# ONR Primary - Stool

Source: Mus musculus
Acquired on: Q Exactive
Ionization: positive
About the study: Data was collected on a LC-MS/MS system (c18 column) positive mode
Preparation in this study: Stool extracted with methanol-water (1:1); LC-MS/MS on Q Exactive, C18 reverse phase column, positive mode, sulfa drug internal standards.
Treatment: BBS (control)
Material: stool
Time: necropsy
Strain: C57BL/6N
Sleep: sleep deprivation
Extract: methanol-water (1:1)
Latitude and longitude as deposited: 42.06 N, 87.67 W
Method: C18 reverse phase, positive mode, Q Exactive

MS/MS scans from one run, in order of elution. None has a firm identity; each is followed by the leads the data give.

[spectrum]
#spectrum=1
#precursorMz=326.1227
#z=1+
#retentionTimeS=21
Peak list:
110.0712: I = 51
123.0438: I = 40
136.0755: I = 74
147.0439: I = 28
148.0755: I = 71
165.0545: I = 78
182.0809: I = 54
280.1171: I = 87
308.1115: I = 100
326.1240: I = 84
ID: Tentatively N-Fructosyl tyrosine, O=C(O)C(Cc1ccc(O)cc1)NCC1(O)OC(CO)C(O)C1O or a related isomer (C15H21NO8, [M+H-H2O]+).
Ranked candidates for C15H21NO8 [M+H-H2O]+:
0.24 N-Fructosyl tyrosine, O=C(O)C(Cc1ccc(O)cc1)NCC1(O)OC(CO)C(O)C1O
0.11 O=C(O)C(Cc1ccc(O)cc1)NCC(=O)C(O)C(O)C(O)CO
0.08 O=C(O)C(Cc1ccc(O)cc1)NC1(CO)OC(CO)C(O)C1O
0.06 N-(1-deoxy-fructopyranos-1-yl)-tyrosine betaine, O=C(O)C(Cc1ccc(O)cc1)NCC1(O)OCC(O)C(O)C1O
0.51 not listed
Annotated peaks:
123.0438 = C7H7O2+
136.0755 = C8H10NO+ (C7H10O6 lost)
147.0439 = C9H7O2+ (C6H13NO5 lost)
148.0755 = C9H10NO+ (C6H10O6 lost)
165.0545 = C9H9O3+ (C6H11NO4 lost)
182.0809 = C9H12NO3+ (C6H8O4 lost)
280.1171 = C14H18NO5+ (CH2O2 lost)
308.1115 = C15H18NO6+ (H2O lost)
326.1240 = precursor

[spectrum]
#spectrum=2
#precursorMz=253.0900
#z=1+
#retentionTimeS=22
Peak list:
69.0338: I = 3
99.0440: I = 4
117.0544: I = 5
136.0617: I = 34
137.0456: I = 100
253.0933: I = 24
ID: Likely formula C10H12N4O4 ([M+H]+, ion C10H13N4O4+).
Ranked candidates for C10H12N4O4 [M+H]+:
0.20 Deoxyinosine, O=c1[nH]cnc2c1ncn2C1CC(O)C(CO)O1
0.03 O=c1[nH]cnc2c1ncn2C1OC(CO)CC1O
0.77 not listed
Annotated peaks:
99.0440 = C5H7O2+ (C5H6N4O2 lost)
117.0544 = C5H9O3+ (C5H4N4O lost)
137.0456 = C5H5N4O+ (C5H8O3 lost)
253.0933 = precursor

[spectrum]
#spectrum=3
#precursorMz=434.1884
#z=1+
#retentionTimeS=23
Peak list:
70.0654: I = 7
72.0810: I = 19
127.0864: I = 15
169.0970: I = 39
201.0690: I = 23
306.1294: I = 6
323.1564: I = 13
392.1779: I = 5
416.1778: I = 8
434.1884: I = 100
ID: Likely formula C17H31N5O4S2 ([M+H]+, ion C17H32N5O4S2+).
Annotated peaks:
70.0654 = C4H8N+
72.0810 = C4H10N+
127.0864 = C6H11N2O+
169.0970 = C8H13N2O2+
306.1294 = C12H24N3O2S2+ (C5H8N2O2 lost)
323.1564 = C12H27N4O2S2+ (C5H5NO2 lost)
392.1779 = C15H30N5O3S2+ (C2H2O lost)
416.1778 = C17H30N5O3S2+ (H2O lost)
434.1884 = precursor

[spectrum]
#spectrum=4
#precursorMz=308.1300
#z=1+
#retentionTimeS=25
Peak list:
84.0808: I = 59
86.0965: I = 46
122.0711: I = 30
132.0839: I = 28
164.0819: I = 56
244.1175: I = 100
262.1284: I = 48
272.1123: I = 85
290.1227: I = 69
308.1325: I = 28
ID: Small ions: 86.0965 C5H12N+, 84.0808 C5H10N+. Often a marker: 86.0965 (leucine or isoleucine immonium), 84.0808 (lysine or pipecolate immonium); isomers are possible. No confident formula. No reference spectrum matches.

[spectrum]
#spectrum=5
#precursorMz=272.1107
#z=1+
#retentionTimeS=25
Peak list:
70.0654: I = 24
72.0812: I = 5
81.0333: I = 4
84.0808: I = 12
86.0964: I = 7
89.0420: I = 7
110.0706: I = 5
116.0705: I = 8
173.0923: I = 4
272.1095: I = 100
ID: Ion formula probably C10H19NNaO6+. This ion alone may not settle the call.
Annotated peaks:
70.0654 = C4H8N+
72.0812 = C4H10N+
81.0333 = C5H5O+ (C5H14NNaO5 lost)
84.0808 = C5H10N+ (C5H9NaO6 lost)
86.0964 = C5H12N+ (C5H7NaO6 lost)
116.0705 = C5H10NO2+ (C5H9NaO4 lost)
272.1095 = precursor

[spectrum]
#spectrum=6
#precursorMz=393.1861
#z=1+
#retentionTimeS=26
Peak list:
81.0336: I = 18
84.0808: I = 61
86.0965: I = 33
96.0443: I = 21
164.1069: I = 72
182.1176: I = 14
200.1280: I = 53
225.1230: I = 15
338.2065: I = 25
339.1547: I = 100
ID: Likely formula C16H28N2O9 ([M+H]+, ion C16H29N2O9+).
Annotated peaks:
81.0336 = C5H5O+
84.0808 = C5H10N+
86.0965 = C5H12N+
96.0443 = C5H6NO+
164.1069 = C10H14NO+
182.1176 = C10H16NO2+
200.1280 = C10H18NO3+ (C6H11NO6 lost)
225.1230 = C11H17N2O3+ (C5H12O6 lost)
339.1547 = C16H23N2O6+ (3 H2O lost)

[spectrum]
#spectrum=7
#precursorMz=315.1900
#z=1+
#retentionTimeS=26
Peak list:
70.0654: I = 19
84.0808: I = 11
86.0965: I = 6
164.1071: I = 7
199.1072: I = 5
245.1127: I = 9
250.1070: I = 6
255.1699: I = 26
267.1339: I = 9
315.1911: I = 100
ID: Neutral losses: C2H4O2 to 255.1699. Small ions: 164.1071 C10H14NO+, 86.0965 C5H12N+, 84.0808 C5H10N+, 70.0654 C4H8N+. Often a marker: 86.0965 (leucine or isoleucine immonium), 84.0808 (lysine or pipecolate immonium), 70.0654 (proline immonium); isomers are possible. Candidate ion formulas, none certain: C15H27N2O5+ (83% of fragment height). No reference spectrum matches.

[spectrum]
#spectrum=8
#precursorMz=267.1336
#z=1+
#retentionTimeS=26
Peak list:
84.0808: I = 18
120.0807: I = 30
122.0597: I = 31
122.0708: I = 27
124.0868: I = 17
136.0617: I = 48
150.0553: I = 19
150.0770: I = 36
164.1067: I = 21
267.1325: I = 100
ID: Likely formula C13H18N2O4 ([M+H]+, ion C13H19N2O4+). A better scan would help confirm this.
Annotated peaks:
84.0808 = C5H10N+ (C8H9NO4 lost)
120.0807 = C8H10N+ (C5H9NO4 lost)
122.0597 = C7H8NO+ (C6H11NO3 lost)
150.0553 = C8H8NO2+ (C5H11NO2 lost)
164.1067 = C10H14NO+ (C3H5NO3 lost)
267.1325 = precursor

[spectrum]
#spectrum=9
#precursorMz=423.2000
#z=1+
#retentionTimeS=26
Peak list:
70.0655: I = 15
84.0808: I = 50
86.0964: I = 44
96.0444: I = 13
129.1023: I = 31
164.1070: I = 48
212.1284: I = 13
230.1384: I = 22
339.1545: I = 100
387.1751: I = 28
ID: Small ions: 164.1070 C10H14NO+, 129.1023 C6H13N2O+, 96.0444 C5H6NO+, 86.0964 C5H12N+, 84.0808 C5H10N+, 70.0655 C4H8N+. Often a marker: 86.0964 (leucine or isoleucine immonium), 84.0808 (lysine or pipecolate immonium), 70.0655 (proline immonium); isomers are possible. No confident formula. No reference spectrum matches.

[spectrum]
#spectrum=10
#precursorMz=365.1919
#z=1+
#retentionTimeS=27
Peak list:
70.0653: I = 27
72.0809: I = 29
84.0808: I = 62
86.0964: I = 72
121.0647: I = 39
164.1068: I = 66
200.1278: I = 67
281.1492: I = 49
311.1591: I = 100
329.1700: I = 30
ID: Ion formula probably C15H29N2O8+.
Annotated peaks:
70.0653 = C4H8N+
72.0809 = C4H10N+
84.0808 = C5H10N+
86.0964 = C5H12N+
121.0647 = C8H9O+
164.1068 = C10H14NO+
200.1278 = C10H18NO3+ (C5H11NO5 lost)
281.1492 = C14H21N2O4+ (CH8O4 lost)
311.1591 = C15H23N2O5+ (3 H2O lost)
329.1700 = C15H25N2O6+ (2 H2O lost)

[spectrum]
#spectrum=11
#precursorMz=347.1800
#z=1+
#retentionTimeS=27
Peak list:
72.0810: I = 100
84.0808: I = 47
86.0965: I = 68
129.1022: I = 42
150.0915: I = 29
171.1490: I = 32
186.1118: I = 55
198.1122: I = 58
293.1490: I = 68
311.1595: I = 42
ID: Ion formula probably C15H27N2O7+. A better scan would help confirm this.
Annotated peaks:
72.0810 = C4H10N+
84.0808 = C5H10N+
86.0965 = C5H12N+
129.1022 = C6H13N2O+
150.0915 = C9H12NO+ (C6H15NO6 lost)
171.1490 = C9H19N2O+ (C6H8O6 lost)
186.1118 = C9H16NO3+ (C6H11NO4 lost)
198.1122 = C10H16NO3+ (C5H11NO4 lost)
293.1490 = C15H21N2O4+ (3 H2O lost)
311.1595 = C15H23N2O5+ (2 H2O lost)

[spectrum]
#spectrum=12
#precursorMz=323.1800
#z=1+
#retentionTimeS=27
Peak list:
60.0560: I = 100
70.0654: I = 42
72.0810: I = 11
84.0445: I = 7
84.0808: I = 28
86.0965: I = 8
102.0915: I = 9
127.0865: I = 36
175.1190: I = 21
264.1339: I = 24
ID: Small ions: 127.0865 C6H11N2O+, 102.0915 C5H12NO+, 86.0965 C5H12N+, 84.0808 C5H10N+, 84.0445 C4H6NO+, 72.0810 C4H10N+, 70.0654 C4H8N+. Often a marker: 84.0808 (lysine or pipecolate immonium), 70.0654 (proline immonium); isomers are possible. No confident formula. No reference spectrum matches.

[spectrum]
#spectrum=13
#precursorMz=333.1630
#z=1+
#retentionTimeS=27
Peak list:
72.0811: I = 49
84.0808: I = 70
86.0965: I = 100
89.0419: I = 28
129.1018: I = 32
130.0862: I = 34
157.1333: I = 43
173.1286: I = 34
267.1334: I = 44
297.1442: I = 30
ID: Candidate ion formulas, none certain: C18H25N2O2S+ (81% of fragment height). If right, neutral C18H24N2O2S, [M+H]+. Under C18H25N2O2S+: main product ions: 173.1286 C8H17N2O2+, 157.1333 C8H17N2O+, 130.0862 C6H12NO2+, 129.1018 C6H13N2O+, 89.0419 C4H9S+, 86.0965 C5H12N+, 84.0808 C5H10N+, 72.0811 C4H10N+. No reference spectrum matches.

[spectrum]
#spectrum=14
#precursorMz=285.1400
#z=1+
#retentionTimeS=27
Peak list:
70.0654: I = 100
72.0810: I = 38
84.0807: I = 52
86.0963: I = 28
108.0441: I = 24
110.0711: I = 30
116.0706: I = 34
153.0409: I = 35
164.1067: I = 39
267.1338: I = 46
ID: Small ions: 86.0963 C5H12N+, 84.0807 C5H10N+, 72.0810 C4H10N+, 70.0654 C4H8N+. Often a marker: 86.0963 (leucine or isoleucine immonium), 84.0807 (lysine or pipecolate immonium), 70.0654 (proline immonium); isomers are possible. No confident formula. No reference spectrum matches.

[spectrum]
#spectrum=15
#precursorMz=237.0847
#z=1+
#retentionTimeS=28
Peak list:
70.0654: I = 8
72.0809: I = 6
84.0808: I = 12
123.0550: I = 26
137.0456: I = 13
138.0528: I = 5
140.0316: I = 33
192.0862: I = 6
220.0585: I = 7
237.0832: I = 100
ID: Ion formula probably C9H14N2NaO4+.
Annotated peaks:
70.0654 = C4H8N+ (C5H6NNaO4 lost)
72.0809 = C4H10N+ (C5H4NNaO4 lost)
84.0808 = C5H10N+ (C4H4NNaO4 lost)
123.0550 = C6H7N2O+ (C3H7NaO3 lost)
138.0528 = C5H9NNaO2+ (C4H5NO2 lost)
140.0316 = C4H7NNaO3+ (C5H7NO lost)
220.0585 = C9H11NNaO4+ (NH3 lost)
237.0832 = precursor

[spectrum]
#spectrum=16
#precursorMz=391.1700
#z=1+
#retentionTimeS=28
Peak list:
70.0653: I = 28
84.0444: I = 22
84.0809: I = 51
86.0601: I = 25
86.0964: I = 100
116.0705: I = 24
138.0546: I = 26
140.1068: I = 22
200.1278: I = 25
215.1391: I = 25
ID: Ion formula probably C16H27N2O9+.
Annotated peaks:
70.0653 = C4H8N+
84.0444 = C4H6NO+
84.0809 = C5H10N+
86.0601 = C4H8NO+
86.0964 = C5H12N+
116.0705 = C5H10NO2+
138.0546 = C7H8NO2+
140.1068 = C8H14NO+
200.1278 = C10H18NO3+ (C6H9NO6 lost)
215.1391 = C10H19N2O3+ (C6H8O6 lost)

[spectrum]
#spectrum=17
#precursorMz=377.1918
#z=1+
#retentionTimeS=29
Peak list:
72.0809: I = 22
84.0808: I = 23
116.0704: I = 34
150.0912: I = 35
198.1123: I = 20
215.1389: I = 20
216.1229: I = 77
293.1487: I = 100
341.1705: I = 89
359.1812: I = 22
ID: Likely formula C16H28N2O8 ([M+H]+, ion C16H29N2O8+).
Ranked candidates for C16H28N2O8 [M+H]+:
0.09 CC(C)C(NCC(=O)C(O)C(O)C(O)CO)C(=O)N1CCCC1C(=O)O (in silico)
0.05 CC(C)C(NCC1(O)OC(CO)C(O)C1O)C(=O)N1CCCC1C(=O)O (in silico)
0.86 not listed
Annotated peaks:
72.0809 = C4H10N+
84.0808 = C5H10N+
116.0704 = C5H10NO2+
150.0912 = C9H12NO+
198.1123 = C10H16NO3+ (C6H13NO5 lost)
215.1389 = C10H19N2O3+ (C6H10O5 lost)
216.1229 = C10H18NO4+ (C6H11NO4 lost)
293.1487 = C15H21N2O4+ (CH8O4 lost)
341.1705 = C16H25N2O6+ (2 H2O lost)
359.1812 = C16H27N2O7+ (H2O lost)

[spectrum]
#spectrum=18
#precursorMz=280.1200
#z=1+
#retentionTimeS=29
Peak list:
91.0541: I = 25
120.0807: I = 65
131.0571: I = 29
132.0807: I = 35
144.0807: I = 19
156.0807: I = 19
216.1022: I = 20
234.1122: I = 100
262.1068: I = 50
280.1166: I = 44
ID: Likely metal adduct ion.

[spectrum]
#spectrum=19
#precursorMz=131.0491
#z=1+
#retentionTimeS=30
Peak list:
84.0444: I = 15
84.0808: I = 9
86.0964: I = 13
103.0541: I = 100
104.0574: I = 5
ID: Neutral losses: CO to 103.0541. Small ions: 103.0541 C8H7+, 84.0808 C5H10N+. No confident formula. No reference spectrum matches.

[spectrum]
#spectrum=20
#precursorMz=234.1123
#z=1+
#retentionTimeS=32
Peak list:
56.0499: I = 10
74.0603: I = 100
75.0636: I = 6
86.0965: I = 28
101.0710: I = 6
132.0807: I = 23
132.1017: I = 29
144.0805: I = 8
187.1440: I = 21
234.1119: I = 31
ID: Ion formula probably C13H16NO3+.
Annotated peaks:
56.0499 = C3H6N+ (C10H10O3 lost)
74.0603 = C3H8NO+ (C10H8O2 lost)
86.0965 = C5H12N+ (C8H4O3 lost)
132.0807 = C9H10N+ (C4H6O3 lost)
144.0805 = C10H10N+ (C3H6O3 lost)
234.1119 = precursor

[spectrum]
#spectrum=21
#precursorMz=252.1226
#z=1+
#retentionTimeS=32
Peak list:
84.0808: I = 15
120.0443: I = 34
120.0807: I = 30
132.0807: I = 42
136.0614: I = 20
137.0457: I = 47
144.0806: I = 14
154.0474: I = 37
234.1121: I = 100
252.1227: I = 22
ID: Likely formula C13H17NO4 ([M+H]+, ion C13H18NO4+).
Annotated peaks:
84.0808 = C5H10N+ (C8H8O4 lost)
120.0443 = C7H6NO+ (C6H12O3 lost)
120.0807 = C8H10N+ (C5H8O4 lost)
132.0807 = C9H10N+ (C4H8O4 lost)
144.0806 = C10H10N+ (C3H8O4 lost)
234.1121 = C13H16NO3+ (H2O lost)
252.1227 = precursor

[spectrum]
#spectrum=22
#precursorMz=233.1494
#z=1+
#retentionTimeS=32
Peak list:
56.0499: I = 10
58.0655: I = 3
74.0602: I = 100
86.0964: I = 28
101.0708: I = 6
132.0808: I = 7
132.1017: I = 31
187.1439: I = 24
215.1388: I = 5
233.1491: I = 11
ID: Likely formula C10H20N2O4 ([M+H]+, ion C10H21N2O4+).
Ranked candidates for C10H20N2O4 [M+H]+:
0.30 Threonylleucine, CC(C)CC(NC(=O)C(N)C(C)O)C(=O)O
0.10 Thr-Ile, CCC(C)C(NC(=O)C(N)C(C)O)C(=O)O
0.60 not listed
Annotated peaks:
56.0499 = C3H6N+ (C7H15NO4 lost)
74.0602 = C3H8NO+ (C7H13NO3 lost)
86.0964 = C5H12N+ (C5H9NO4 lost)
101.0708 = C4H9N2O+ (C6H12O3 lost)
132.0808 = C9H10N+ (CH11NO4 lost)
132.1017 = C6H14NO2+ (C4H7NO2 lost)
187.1439 = C9H19N2O2+ (CH2O2 lost)
215.1388 = C10H19N2O3+ (H2O lost)
233.1491 = precursor

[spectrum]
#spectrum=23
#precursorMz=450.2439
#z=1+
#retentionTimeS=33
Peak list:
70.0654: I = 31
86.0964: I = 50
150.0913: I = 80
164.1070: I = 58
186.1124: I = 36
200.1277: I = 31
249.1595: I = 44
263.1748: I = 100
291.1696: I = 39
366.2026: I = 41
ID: Small ions: 164.1070 C10H14NO+, 150.0913 C9H12NO+, 86.0964 C5H12N+, 70.0654 C4H8N+. Often a marker: 86.0964 (leucine or isoleucine immonium), 70.0654 (proline immonium); isomers are possible. No confident formula. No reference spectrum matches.

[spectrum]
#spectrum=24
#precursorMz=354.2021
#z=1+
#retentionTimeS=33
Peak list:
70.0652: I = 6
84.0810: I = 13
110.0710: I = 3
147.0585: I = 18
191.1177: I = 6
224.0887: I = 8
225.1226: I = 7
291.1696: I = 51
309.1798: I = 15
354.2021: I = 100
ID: Neutral losses: CH3NO to 309.1798. Small ions: 110.0710 C5H8N3+, 84.0810 C5H10N+, 70.0652 C4H8N+. Often a marker: 84.0810 (lysine or pipecolate immonium); isomers are possible. No confident formula. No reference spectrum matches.

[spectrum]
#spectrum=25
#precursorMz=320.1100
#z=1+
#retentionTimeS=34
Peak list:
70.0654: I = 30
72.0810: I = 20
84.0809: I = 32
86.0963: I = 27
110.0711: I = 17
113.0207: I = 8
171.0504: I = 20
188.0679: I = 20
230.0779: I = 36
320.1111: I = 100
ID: Likely formula C14H19NO6 ([M+Na]+, ion C14H19NNaO6+).
Ranked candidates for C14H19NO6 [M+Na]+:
0.07 O=C(O)C(Cc1ccccc1)NC1OC(CO)C(O)C1O
0.05 O=C(O)C(Cc1ccccc1)NCC(=O)C(O)C(O)CO
0.04 COc1ccc(C=NC2C(O)OC(CO)C(O)C2O)cc1
0.84 not listed
Annotated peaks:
70.0654 = C4H8N+
72.0810 = C4H10N+
84.0809 = C5H10N+
86.0963 = C5H12N+
113.0207 = C3H6NaO3+
188.0679 = C9H11NNaO2+ (C5H8O4 lost)
230.0779 = C11H13NNaO3+ (C3H6O3 lost)
320.1111 = precursor

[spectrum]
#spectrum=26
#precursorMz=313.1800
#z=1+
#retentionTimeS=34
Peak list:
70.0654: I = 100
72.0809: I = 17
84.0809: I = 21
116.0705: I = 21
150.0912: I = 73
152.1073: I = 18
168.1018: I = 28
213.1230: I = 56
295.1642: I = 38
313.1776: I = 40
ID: Small ions: 152.1073 C9H14NO+, 150.0912 C9H12NO+, 84.0809 C5H10N+, 72.0809 C4H10N+, 70.0654 C4H8N+. Often a marker: 84.0809 (lysine or pipecolate immonium), 70.0654 (proline immonium); isomers are possible. No confident formula. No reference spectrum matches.

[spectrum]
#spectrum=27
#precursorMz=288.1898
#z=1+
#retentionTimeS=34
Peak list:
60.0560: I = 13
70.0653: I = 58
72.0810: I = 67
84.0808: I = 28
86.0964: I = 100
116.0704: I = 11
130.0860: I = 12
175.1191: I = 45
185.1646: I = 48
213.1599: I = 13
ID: Likely formula C13H25N3O4 ([M+H]+, ion C13H26N3O4+). A better scan would help confirm this.
Ranked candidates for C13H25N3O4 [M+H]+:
0.15 CC(=O)NC(CCCCN)C(=O)NC(C(=O)O)C(C)C (in silico)
0.85 not listed
Annotated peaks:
70.0653 = C4H8N+
72.0810 = C4H10N+
84.0808 = C5H10N+
86.0964 = C5H12N+
116.0704 = C5H10NO2+ (C8H16N2O2 lost)
130.0860 = C6H12NO2+ (C7H14N2O2 lost)
185.1646 = C10H21N2O+ (C3H5NO3 lost)
213.1599 = C11H21N2O2+ (C2H5NO2 lost)

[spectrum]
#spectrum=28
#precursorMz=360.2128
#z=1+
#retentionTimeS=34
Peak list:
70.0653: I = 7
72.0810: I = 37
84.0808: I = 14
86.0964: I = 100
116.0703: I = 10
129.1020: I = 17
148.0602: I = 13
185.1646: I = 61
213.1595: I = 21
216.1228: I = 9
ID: Tentatively Leu-Val-Glu, CC(C)CC(N)C(=O)NC(C(=O)NC(CCC(=O)O)C(=O)O)C(C)C or a related isomer (C16H29N3O6, [M+H]+).
Ranked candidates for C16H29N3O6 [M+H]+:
0.06 Val-Ile-Glu, CCC(C)C(NC(=O)C(N)C(C)C)C(=O)NC(CCC(=O)O)C(=O)O
0.04 Leu-Val-Glu, CC(C)CC(N)C(=O)NC(C(=O)NC(CCC(=O)O)C(=O)O)C(C)C
0.04 Ile-Val-Glu, CCC(C)C(N)C(=O)NC(C(=O)NC(CCC(=O)O)C(=O)O)C(C)C
0.86 not listed
Annotated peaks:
70.0653 = C4H8N+
72.0810 = C4H10N+
84.0808 = C5H10N+
86.0964 = C5H12N+
116.0703 = C5H10NO2+
129.1020 = C6H13N2O+
148.0602 = C5H10NO4+
185.1646 = C10H21N2O+ (C6H9NO5 lost)
213.1595 = C11H21N2O2+ (C5H9NO4 lost)
216.1228 = C10H18NO4+ (C6H12N2O2 lost)

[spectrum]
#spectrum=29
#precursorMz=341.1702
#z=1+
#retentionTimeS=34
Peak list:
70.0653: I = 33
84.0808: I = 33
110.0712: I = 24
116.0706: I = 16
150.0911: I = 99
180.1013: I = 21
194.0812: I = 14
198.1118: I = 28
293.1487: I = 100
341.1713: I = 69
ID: [M+H]+ of C16H24N2O6; best candidate, uncertain: Miridesap, O=C(O)C1CCCN1C(=O)CCCCC(=O)N1CCCC1C(=O)O.
Ranked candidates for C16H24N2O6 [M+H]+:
0.59 Miridesap, O=C(O)C1CCCN1C(=O)CCCCC(=O)N1CCCC1C(=O)O
0.04 CCC(C)C(NC(=O)C1OC1C(C)=O)C(=O)N1CCCC1C(=O)O
0.37 not listed
Annotated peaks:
70.0653 = C4H8N+
84.0808 = C5H10N+
116.0706 = C5H10NO2+
150.0911 = C9H12NO+ (C7H13NO5 lost)
180.1013 = C10H14NO2+ (C6H11NO4 lost)
194.0812 = C10H12NO3+ (C6H13NO3 lost)
198.1118 = C10H16NO3+ (C6H9NO3 lost)
293.1487 = C15H21N2O4+ (CH4O2 lost)
341.1713 = precursor

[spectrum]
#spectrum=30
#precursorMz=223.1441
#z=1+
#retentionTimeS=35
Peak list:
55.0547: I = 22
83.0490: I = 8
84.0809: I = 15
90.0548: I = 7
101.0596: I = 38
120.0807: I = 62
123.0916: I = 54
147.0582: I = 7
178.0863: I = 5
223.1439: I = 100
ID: Ion formula probably C12H19N2O2+.
Annotated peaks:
55.0547 = C4H7+ (C8H12N2O2 lost)
83.0490 = C5H7O+ (C7H12N2O lost)
84.0809 = C5H10N+ (C7H9NO2 lost)
90.0548 = C3H8NO2+ (C9H11N lost)
101.0596 = C5H9O2+ (C7H10N2 lost)
120.0807 = C8H10N+ (C4H9NO2 lost)
123.0916 = C7H11N2+ (C5H8O2 lost)
178.0863 = C10H12NO2+ (C2H7N lost)
223.1439 = precursor

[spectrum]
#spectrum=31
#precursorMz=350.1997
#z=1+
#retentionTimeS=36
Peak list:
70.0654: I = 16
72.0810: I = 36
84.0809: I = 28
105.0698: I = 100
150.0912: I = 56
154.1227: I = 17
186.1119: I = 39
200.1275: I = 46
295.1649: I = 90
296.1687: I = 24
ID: Ion formula probably C15H29N2O7+. What was isolated is the M+1 isotope of that ion.

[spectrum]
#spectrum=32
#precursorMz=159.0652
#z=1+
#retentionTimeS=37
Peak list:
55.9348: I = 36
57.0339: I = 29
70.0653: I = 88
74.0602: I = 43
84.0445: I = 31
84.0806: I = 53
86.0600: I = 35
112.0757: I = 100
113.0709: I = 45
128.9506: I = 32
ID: Small ions: 113.0709 C5H9N2O+, 86.0600 C4H8NO+, 84.0445 C4H6NO+, 57.0339 C3H5O+. Often a marker: 84.0445 (glutamate or glutamine fragment); isomers are possible. No confident formula. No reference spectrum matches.

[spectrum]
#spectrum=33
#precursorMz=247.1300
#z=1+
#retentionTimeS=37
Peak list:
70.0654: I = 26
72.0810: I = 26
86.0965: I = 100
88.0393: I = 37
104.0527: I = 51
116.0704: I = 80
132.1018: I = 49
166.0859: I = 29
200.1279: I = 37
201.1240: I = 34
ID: Tentatively Asp-Ile, CCC(C)C(NC(=O)C(N)CC(=O)O)C(=O)O or a related isomer (C10H18N2O5, [M+H]+). Class: Carboxylic acids and derivatives.
Ranked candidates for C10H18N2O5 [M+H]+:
0.61 Asp-Ile, CCC(C)C(NC(=O)C(N)CC(=O)O)C(=O)O
0.11 aspartylleucine, CC(C)CC(NC(=O)C(N)CC(=O)O)C(=O)O
0.28 not listed
Annotated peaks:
70.0654 = C4H8N+ (C6H11NO5 lost)
72.0810 = C4H10N+ (C6H9NO5 lost)
86.0965 = C5H12N+ (C5H7NO5 lost)
88.0393 = C3H6NO2+ (C7H13NO3 lost)
116.0704 = C5H10NO2+ (C5H9NO3 lost)
132.1018 = C6H14NO2+ (C4H5NO3 lost)
166.0859 = C9H12NO2+ (CH7NO3 lost)
201.1240 = C9H17N2O3+ (CH2O2 lost)

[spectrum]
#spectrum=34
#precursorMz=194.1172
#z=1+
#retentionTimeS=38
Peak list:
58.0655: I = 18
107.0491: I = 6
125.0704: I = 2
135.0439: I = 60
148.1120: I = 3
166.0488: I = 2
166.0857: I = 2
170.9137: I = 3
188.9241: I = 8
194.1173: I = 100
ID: Tentatively (4-carboxyphenyl)methyl-trimethylazanium, C[N+](C)(C)Cc1ccc(C(=O)O)cc1 or a related isomer (C11H16NO2, [M]+).
Ranked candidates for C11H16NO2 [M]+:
0.49 (4-carboxyphenyl)methyl-trimethylazanium, C[N+](C)(C)Cc1ccc(C(=O)O)cc1
0.06 (3-carboxyphenyl)methyl-trimethylazanium, C[N+](C)(C)Cc1cccc(C(=O)O)c1
0.45 not listed
Annotated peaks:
58.0655 = C3H8N+ (C8H8O2 lost)
107.0491 = C7H7O+ (C4H9NO lost)
135.0439 = C8H7O2+ (C3H9N lost)
148.1120 = C10H14N+ (CH2O2 lost)
194.1173 = precursor
